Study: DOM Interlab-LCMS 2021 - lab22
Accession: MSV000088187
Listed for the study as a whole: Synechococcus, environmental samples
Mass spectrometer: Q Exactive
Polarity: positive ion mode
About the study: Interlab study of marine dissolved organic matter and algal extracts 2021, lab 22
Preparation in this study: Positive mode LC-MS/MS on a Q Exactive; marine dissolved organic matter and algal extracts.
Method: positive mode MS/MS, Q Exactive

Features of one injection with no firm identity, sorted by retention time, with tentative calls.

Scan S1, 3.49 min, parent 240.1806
89.0598  8243 <C4H9O2+ (C6H17NO3 lost)>, 112.8517  961, 115.0391  1134 <C5H7O3+ (C5H19NO2 lost)>, 133.0862  2230, 195.1229  10000 <C8H19O5+ (C2H7N lost)>, 197.9593  1060, 222.0764  1670
Result: [M+NH4]+ of C10H22O5, probably 3,6,9,12-Tetraoxatetradecan-1-ol, CCOCCOCCOCCOCCO. Likely class: Organooxygen compounds. (p = 0.70).
Candidates for C10H22O5 [M+NH4]+, with the chance of each: 3,6,9,12-Tetraoxatetradecan-1-ol, CCOCCOCCOCCOCCO 0.70 | not listed 0.30

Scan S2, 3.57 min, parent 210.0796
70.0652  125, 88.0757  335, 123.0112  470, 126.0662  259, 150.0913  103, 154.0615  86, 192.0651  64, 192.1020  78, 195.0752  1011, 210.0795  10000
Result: Ion formula C7H16NO4S+; adduct and structure open.

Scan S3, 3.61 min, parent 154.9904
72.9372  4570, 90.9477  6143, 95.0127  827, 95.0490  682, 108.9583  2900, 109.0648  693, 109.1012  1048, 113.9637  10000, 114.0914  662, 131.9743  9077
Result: Likely inorganic or metal-containing ion. (p = 0.80)

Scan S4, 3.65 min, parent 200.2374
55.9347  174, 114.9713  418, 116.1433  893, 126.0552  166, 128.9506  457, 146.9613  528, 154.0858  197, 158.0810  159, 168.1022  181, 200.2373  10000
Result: Best ion formula, uncertain: C13H30N+.

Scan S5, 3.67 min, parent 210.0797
88.0758  398 <C4H10NO+ from *N1CCOCC1>, 117.0360  58 <C5H9OS+ (C2H7NO3 lost)>, 123.0108  381 <C3H7O3S+ (C4H9NO lost)>, 150.0546  68, 164.0705  108, 164.1072  66, 178.0868  77, 192.0653  84, 195.0751  285, 210.0795  10000 <C7H16NO4S+ precursor>
Result: [M+H]+ of C7H15NO4S, probably 3[N-Morpholino]propane sulfonic acid, O=S(=O)(O)CCCN1CCOCC1. Likely class: Oxazinanes. (p = 0.86).
Candidates for C7H15NO4S [M+H]+, with the chance of each: 3[N-Morpholino]propane sulfonic acid, O=S(=O)(O)CCCN1CCOCC1 0.86 | not listed 0.14

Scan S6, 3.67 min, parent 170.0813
83.0491  5200 <C5H7O+ (C3H5NO2 lost)>, 84.0444  4143 <C4H6NO+ (C4H6O2 lost)>, 107.9598  2207, 110.0601  4355 <C6H8NO+ (C2H4O2 lost)>, 111.0440  5947 <C6H7O2+ (C2H5NO lost)>, 114.9716  3586, 128.0706  9048 <C6H10NO2+ (C2H2O lost)>, 128.9508  5942, 146.9613  10000, 170.0813  3774 <C8H12NO3+ precursor>
Result: Ion formula C8H12NO3+; adduct and structure open. (p = 1.00)

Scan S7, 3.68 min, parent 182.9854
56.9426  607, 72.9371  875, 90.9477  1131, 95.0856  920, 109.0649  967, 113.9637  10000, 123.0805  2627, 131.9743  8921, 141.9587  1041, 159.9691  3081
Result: Likely inorganic or metal-containing ion. This scan alone may not settle the call. (p = 0.78)

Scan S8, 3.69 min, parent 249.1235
144.0807  426 <C10H10N+ (C3H7NO3 lost)>, 158.0966  786 <C11H12N+ (C2H5NO3 lost)>, 172.0996  855 <C11H12N2+•>, 187.1231  4385 <C12H15N2+ (CH2O3 lost)>, 189.0908  289 <C12H13O2+ (CH4N2O lost)>, 202.0866  320 <C12H12NO2+ (CH5NO lost)>, 213.1020  773 <C13H13N2O+ (2 H2O lost)>, 231.1127  1608 <C13H15N2O2+ (H2O lost)>, 232.1338  1382, 249.1231  10000 <C13H17N2O3+ precursor>
Result: Ion C13H17N2O3+, likely [M+H]+ of C13H16N2O3; structure open. (p = 0.89)

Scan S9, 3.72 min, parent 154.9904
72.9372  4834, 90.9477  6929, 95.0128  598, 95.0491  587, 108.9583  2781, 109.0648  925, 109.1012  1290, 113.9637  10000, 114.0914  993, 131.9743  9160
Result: Likely inorganic or metal-containing ion. (p = 0.80)

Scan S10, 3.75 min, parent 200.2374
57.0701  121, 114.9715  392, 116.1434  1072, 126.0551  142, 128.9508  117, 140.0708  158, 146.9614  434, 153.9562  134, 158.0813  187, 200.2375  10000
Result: Best ion formula, uncertain: C13H30N+. This scan alone may not settle the call.

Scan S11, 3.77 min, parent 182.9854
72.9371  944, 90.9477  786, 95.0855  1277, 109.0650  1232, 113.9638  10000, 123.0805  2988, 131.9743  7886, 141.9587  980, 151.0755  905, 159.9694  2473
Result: Likely inorganic or metal-containing ion. This scan alone may not settle the call. (p = 0.78)

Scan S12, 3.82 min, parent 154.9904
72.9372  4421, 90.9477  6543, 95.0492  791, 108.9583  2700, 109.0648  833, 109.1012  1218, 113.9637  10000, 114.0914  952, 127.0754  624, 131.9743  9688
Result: Likely inorganic or metal-containing ion. (p = 0.80)

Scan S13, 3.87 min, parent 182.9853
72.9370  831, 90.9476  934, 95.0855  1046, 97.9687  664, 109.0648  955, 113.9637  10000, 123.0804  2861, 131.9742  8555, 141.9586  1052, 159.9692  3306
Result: Likely inorganic or metal-containing ion. This scan alone may not settle the call. (p = 0.78)

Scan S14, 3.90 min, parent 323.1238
122.0602  695 <C7H8NO+>, 164.0710  498 <C9H10NO2+ (C6H9NO4 lost)>, 243.1419  623, 259.1079  360 <C14H15N2O3+ (CH2O2 + H2O lost)>, 261.1242  1082 <C14H17N2O3+ (CH2O3 lost)>, 263.1044  461, 277.1190  696 <C14H17N2O4+ (CH2O2 lost)>, 305.1131  2983 <C15H17N2O5+ (H2O lost)>, 306.0974  381 <C15H16NO6+ (NH3 lost)>, 323.1233  10000 <C15H19N2O6+ precursor>
Result: Ion C15H19N2O6+, likely [M+H]+ of C15H18N2O6; structure open. (p = 0.87)

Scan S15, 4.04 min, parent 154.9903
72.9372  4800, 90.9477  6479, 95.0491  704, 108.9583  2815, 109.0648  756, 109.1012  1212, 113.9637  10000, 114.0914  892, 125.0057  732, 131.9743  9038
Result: Likely inorganic or metal-containing ion. (p = 0.80)

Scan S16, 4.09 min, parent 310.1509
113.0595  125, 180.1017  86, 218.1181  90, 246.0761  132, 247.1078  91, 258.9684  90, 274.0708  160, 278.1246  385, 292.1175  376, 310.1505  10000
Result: Losses from the precursor: CH4O to 278.1246. Small ions: 113.0595 C6H9O2+.

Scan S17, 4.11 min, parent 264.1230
92.9005  257, 120.0809  378 <C8H10N+ (C6H8O4 lost)>, 126.0550  205 <C6H8NO2+ (C8H10O2 lost)>, 169.0492  715 <C8H9O4+ (C6H9N lost)>, 190.0862  230 <C11H12NO2+ (C3H6O2 lost)>, 190.1227  268 <C12H16NO+ (C2H2O3 lost)>, 218.1176  388 <C13H16NO2+ (CH2O2 lost)>, 246.1125  735 <C14H16NO3+ (H2O lost)>, 246.1486  211, 264.1228  10000 <C14H18NO4+ precursor>
Result: Ion C14H18NO4+, likely [M+H]+ of C14H17NO4; structure open. (p = 0.72)

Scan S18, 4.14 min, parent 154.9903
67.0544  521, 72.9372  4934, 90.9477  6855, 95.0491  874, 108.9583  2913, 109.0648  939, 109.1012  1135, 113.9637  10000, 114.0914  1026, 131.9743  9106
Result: Likely inorganic or metal-containing ion. (p = 0.80)

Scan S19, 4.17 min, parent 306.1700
87.0440  139 <C4H7O2+>, 96.0807  1222 <C6H10N+>, 98.0597  123 <C5H8NO+>, 119.0850  134 <C9H11+ (C8H13NO4 lost)>, 218.1164  118, 242.1169  136 <C15H16NO2+ (C2H8O2 lost)>, 256.1335  140 <C16H18NO2+ (CH6O2 lost)>, 265.1168  124, 274.1438  1214 <C16H20NO3+ (CH4O lost)>, 306.1694  10000 <C17H24NO4+ precursor>
Result: Ion C17H24NO4+, likely [M+H]+ of C17H23NO4; structure open. (p = 0.72).
Candidates for C17H23NO4 [M+H]+, with the chance of each: COC(=O)C1=C(C)NC(C)=C(C(=O)OC)C1C1CC=CCC1 0.05 | COC1CC=C2CCN3CCCC4(O)COC(=O)C=C4C23C1 0.05 | not listed 0.90

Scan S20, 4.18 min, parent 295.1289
86.0964  398 <C5H12N+>, 230.9956  490, 231.1135  562 <C13H15N2O2+ (CH2O2 + H2O lost)>, 233.1287  467 <C13H17N2O2+ (CH2O3 lost)>, 249.1234  1155 <C13H17N2O3+ (CH2O2 lost)>, 277.0819  639, 277.1180  2317 <C14H17N2O4+ (H2O lost)>, 277.1549  523, 278.1028  417 <C14H16NO5+ (NH3 lost)>, 295.1284  10000 <C14H19N2O5+ precursor>
Result: Ion C14H19N2O5+, likely [M+H]+ of C14H18N2O5; structure open. (p = 0.72)

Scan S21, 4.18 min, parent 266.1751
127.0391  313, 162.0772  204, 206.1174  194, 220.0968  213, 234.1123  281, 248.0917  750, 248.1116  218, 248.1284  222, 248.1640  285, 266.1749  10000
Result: Ion C15H24NO3+, likely [M+H]+ of C15H23NO3; structure open.

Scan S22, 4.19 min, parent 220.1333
88.0756  587 <C4H10NO+ (C9H8O lost)>, 111.0440  185 <C6H7O2+ (C7H11N lost)>, 128.0706  187 <C6H10NO2+ (C7H8 lost)>, 132.1015  142 <C6H14NO2+ (C7H4 lost)>, 160.0753  132 <C10H10NO+ (C3H8O lost)>, 161.0793  214, 170.0814  178, 192.1015  139 <C11H14NO2+ (C2H4 lost)>, 202.0868  153, 220.1333  10000 <C13H18NO2+ precursor>
Result: Ion C13H18NO2+, likely [M+H]+ of C13H17NO2; structure open. (p = 0.75)

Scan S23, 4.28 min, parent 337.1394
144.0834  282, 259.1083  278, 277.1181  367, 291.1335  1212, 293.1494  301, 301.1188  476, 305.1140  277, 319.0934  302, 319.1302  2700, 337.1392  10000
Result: Ion C16H21N2O6+, likely [M+H]+ of C16H20N2O6; structure open.

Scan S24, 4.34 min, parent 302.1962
62.0603  591 <C2H8NO+>, 81.0699  543 <C6H9+>, 84.0809  402 <C5H10N+>, 86.0964  226, 102.0914  10000 <C5H12NO+>, 123.1169  2607 <C9H15+ (C6H13NO5 lost)>, 128.1071  254, 184.1698  220, 302.1963  5195 <C15H28NO5+ precursor>
Result: Tentatively CC1(C)CC(OC(=O)CCC(=O)O)CC(C)(C)N1CCO (C15H27NO5, [M+H]+). (p = 0.65).
Candidates for C15H27NO5 [M+H]+, with the chance of each: CC1(C)CC(OC(=O)CCC(=O)O)CC(C)(C)N1CCO 0.65 | CC1(C)CC(O)CC(C)(C)N1CCOC(=O)CCC(=O)O 0.05 | CCON1C(C)(C)CC(OC(=O)CCC(=O)O)CC1(C)C 0.04 | CC(O)N1C(C)(C)CC(OC(=O)CCC(=O)O)CC1(C)C 0.03 | not listed 0.23

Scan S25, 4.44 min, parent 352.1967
85.0285  1777 <C4H5O2+>, 88.0757  2164 <C4H10NO+>, 98.0602  2645 <C5H8NO+>, 120.0809  2199 <C8H10N+>, 160.0967  10000 <C7H14NO3+ (C8H16O5 lost)>, 174.1128  6435 <C8H16NO3+ (C7H14O5 lost)>, 292.1173  1810, 334.0918  4255, 334.1107  1753, 334.1271  2248
Result: Ion C15H30NO8+, likely [M+H]+ of C15H29NO8; structure open. This scan alone may not settle the call. (p = 0.88)

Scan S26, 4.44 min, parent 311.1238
152.0704  849 <C8H10NO2+ (C6H9NO4 lost)>, 182.0816  1212 <C9H12NO3+ (C5H7NO3 lost)>, 263.1385  1256, 265.1180  2072 <C13H17N2O4+ (CH2O2 lost)>, 275.1031  1042 <C14H15N2O4+ (2 H2O lost)>, 293.1136  4592 <C14H17N2O5+ (H2O lost)>, 293.1497  3852, 294.0953  810, 294.1336  1245, 311.1231  10000 <C14H19N2O6+ precursor>
Result: Ion C14H19N2O6+, likely [M+H]+ of C14H18N2O6; structure open. (p = 0.84).
Candidates for C14H18N2O6 [M+H]+, with the chance of each: Glutamyltyrosine, NC(CCC(=O)NC(Cc1ccc(O)cc1)C(=O)O)C(=O)O 0.07 | alpha-Glutamyl-Tyrosine, NC(CCC(=O)O)C(=O)NC(Cc1ccc(O)cc1)C(=O)O 0.03 | not listed 0.90

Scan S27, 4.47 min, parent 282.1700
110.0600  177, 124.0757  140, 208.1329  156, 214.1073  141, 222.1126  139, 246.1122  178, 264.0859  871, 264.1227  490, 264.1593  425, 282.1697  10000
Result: Best ion formula, uncertain: C15H24NO4+.

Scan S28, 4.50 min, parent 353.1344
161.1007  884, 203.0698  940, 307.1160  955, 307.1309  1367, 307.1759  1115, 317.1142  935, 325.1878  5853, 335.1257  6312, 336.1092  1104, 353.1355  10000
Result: Ion formula C16H21N2O7+; adduct and structure open. This scan alone may not settle the call.

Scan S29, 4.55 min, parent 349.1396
167.0702  468 <C9H11O3+ (C8H10N2O3 lost)>, 182.0815  418 <C9H12NO3+ (C8H9NO3 lost)>, 217.0854  463 <C13H13O3+ (C4H8N2O3 lost)>, 285.1233  455 <C16H17N2O3+ (CH2O2 + H2O lost)>, 305.1492  462 <C16H21N2O4+ (CO2 lost)>, 317.1133  1329 <C16H17N2O5+ (CH4O lost)>, 331.0927  681, 331.1295  2698 <C17H19N2O5+ (H2O lost)>, 331.1487  709, 349.1395  10000 <C17H21N2O6+ precursor>
Result: Ion C17H21N2O6+, likely [M+H]+ of C17H20N2O6; structure open. (p = 0.80)

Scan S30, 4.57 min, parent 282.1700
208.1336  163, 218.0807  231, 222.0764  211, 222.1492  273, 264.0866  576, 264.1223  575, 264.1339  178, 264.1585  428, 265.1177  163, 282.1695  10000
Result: Best ion formula, uncertain: C15H24NO4+.

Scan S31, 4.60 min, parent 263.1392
203.1068  213 <C13H15O2+ (CH4N2O lost)>, 217.0969  184 <C12H13N2O2+ (C2H6O lost)>, 217.1336  238 <C13H17N2O+ (CH2O2 lost)>, 218.0815  209 <C12H12NO3+ (C2H7N lost)>, 218.1171  186 <C13H16NO2+ (CH3NO lost)>, 231.1131  1017 <C13H15N2O2+ (CH4O lost)>, 245.0925  1500, 245.1283  797 <C14H17N2O2+ (H2O lost)>, 246.1124  272 <C14H16NO3+ (NH3 lost)>, 263.1387  10000 <C14H19N2O3+ precursor>
Result: Best ion formula, uncertain: C14H19N2O3+. (p = 0.82)

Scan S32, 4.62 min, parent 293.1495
136.0760  263 <C8H10NO+ (C7H11NO3 lost)>, 229.1219  317, 247.1084  424 <C13H15N2O3+ (C2H6O lost)>, 249.1237  729 <C13H17N2O3+ (C2H4O lost)>, 257.1290  298 <C15H17N2O2+ (2 H2O lost)>, 261.1230  396 <C14H17N2O3+ (CH4O lost)>, 275.0309  231, 275.1030  1519, 275.1385  1761 <C15H19N2O3+ (H2O lost)>, 293.1484  10000 <C15H21N2O4+ precursor>
Result: Ion formula C15H21N2O4+; adduct and structure open. This scan alone may not settle the call. (p = 0.95).
Candidates for C15H20N2O4 [M+H]+, with the chance of each: Epiderstatin, CC1CC(C)C(O)=NC1=CC(=O)CC1CC(=O)N=C(O)C1 0.34 | CC1CC(C)C(O)=C(C(=N)CC2CC(=O)NC(=O)C2)C1=O 0.04 | not listed 0.62

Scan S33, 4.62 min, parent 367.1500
120.0810  1119 <C8H10N+>, 168.0657  594 <C8H10NO3+ (C9H13NO4 lost)>, 289.1188  676 <C15H17N2O4+ (C2H6O3 lost)>, 307.1295  1011 <C15H19N2O5+ (C2H4O2 lost)>, 321.1450  688 <C16H21N2O5+ (CH2O2 lost)>, 331.0936  759, 331.1300  1785 <C17H19N2O5+ (2 H2O lost)>, 349.1053  1523, 349.1400  4468 <C17H21N2O6+ (H2O lost)>, 367.1497  10000 <C17H23N2O7+ precursor>
Result: Ion C17H23N2O7+, likely [M+H]+ of C17H22N2O7; structure open. Likely class: Carboxylic acids and derivatives. (p = 0.79)

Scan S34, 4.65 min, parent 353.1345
219.1020  462 <C13H15O3+ (C3H6N2O4 lost)>, 241.0724  587 <C14H11NO3+•>, 246.1118  400 <C14H16NO3+ (C2H5NO4 lost)>, 275.1028  948 <C14H15N2O4+ (C2H6O3 lost)>, 291.1339  585 <C15H19N2O4+ (CH2O3 lost)>, 307.1307  513, 308.1133  407 <C15H18NO6+ (CH3NO lost)>, 335.1248  3611 <C16H19N2O6+ (H2O lost)>, 335.1605  520, 353.1347  10000 <C16H21N2O7+ precursor>
Result: Best ion formula, uncertain: C16H21N2O7+. This scan alone may not settle the call. (p = 0.87)
